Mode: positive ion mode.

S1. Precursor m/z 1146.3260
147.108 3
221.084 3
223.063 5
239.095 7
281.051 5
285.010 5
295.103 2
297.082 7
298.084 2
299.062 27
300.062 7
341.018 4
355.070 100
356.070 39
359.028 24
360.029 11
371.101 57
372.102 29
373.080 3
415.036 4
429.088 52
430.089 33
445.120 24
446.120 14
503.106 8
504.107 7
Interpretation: Reads as siloxane background ion. RT = 13.8 min

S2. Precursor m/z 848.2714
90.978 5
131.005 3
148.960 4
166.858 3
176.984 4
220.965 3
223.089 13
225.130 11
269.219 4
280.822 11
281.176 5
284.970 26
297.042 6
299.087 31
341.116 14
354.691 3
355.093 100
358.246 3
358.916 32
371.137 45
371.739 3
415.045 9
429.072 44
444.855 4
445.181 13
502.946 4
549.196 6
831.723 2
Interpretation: Reads as siloxane background ion. A better scan would help confirm this. RT = 13.8 min

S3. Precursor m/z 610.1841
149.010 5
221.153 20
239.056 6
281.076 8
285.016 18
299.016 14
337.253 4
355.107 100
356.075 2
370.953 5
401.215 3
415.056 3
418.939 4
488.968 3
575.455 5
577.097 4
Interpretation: Reads as siloxane background ion. A better scan would help confirm this. RT = 13.8 min

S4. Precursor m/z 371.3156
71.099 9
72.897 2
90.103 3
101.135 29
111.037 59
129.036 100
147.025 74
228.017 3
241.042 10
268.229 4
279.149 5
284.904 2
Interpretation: The ion is C22H43O4+. A better scan would help confirm this. Much of the strong signal is not assigned to this ion. RT = 13.9 min

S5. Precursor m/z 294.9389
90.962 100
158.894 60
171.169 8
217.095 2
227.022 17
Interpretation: Reads as inorganic or metal-containing ion. RT = 13.8 min

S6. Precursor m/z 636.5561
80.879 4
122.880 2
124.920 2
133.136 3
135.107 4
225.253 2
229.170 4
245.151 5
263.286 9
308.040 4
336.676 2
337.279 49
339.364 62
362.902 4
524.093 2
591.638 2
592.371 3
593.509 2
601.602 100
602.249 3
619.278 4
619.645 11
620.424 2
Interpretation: Tentative composition C39H74NO5+. RT = 13.8 min

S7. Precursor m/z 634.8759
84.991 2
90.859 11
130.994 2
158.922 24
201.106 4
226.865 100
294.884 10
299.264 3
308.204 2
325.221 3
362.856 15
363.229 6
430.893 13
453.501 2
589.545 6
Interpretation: Reads as inorganic or metal-containing ion. RT = 13.8 min

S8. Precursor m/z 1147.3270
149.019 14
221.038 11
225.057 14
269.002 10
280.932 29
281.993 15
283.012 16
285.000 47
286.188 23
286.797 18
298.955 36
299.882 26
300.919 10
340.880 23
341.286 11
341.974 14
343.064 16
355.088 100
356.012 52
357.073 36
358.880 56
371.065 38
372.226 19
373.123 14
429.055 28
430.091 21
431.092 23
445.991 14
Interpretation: Reads as siloxane background ion. A better scan would help confirm this. RT = 13.8 min

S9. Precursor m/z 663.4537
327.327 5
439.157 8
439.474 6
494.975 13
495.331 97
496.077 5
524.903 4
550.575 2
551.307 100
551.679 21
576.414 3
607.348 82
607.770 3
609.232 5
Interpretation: The ion is C42H64O4P+. A better scan would help confirm this. Much of the strong signal is not assigned to this ion. RT = 13.8 min

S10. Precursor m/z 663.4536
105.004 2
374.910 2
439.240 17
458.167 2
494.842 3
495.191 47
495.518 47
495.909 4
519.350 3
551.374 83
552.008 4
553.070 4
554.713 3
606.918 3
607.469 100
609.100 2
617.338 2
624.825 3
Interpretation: The ion is C42H64O4P+. A better scan would help confirm this. Much of the strong signal is not assigned to this ion. RT = 13.8 min

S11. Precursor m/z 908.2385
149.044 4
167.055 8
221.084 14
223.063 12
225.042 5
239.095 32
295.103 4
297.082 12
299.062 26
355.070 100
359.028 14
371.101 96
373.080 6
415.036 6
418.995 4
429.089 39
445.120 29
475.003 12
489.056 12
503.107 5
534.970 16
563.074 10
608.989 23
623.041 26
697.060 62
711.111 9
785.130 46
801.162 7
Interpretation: Reads as siloxane background ion. A better scan would help confirm this. RT = 13.8 min

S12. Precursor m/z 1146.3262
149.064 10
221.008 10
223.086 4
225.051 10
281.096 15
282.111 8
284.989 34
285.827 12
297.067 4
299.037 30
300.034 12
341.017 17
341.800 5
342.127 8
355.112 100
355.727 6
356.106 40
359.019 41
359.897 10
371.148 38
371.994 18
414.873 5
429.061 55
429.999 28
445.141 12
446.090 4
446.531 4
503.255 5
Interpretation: Reads as siloxane background ion. A better scan would help confirm this. RT = 13.9 min

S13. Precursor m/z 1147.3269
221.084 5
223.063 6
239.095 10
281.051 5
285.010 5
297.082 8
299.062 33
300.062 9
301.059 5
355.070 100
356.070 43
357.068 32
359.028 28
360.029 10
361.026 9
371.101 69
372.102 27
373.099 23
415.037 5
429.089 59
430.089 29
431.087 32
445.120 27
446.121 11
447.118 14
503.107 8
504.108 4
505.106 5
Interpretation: Reads as siloxane background ion. RT = 13.9 min

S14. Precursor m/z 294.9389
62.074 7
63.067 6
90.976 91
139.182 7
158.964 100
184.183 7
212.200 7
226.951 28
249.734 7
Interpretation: Reads as inorganic or metal-containing ion. RT = 13.8 min

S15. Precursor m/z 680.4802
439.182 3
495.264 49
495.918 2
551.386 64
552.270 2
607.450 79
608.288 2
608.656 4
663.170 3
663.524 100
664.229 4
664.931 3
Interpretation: Tentative composition C42H67NO4P+. This ion alone may not settle the call. RT = 13.8 min

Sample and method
Organism: Komagataella phaffii
Acquired on: Orbitrap ID-X
Run details: material: yeast cells; method: reverse phase, positive mode, MSn (MS3) on Orbitrap ID-X
Project: Komagataella phaffii lipids RP IDX
MassIVE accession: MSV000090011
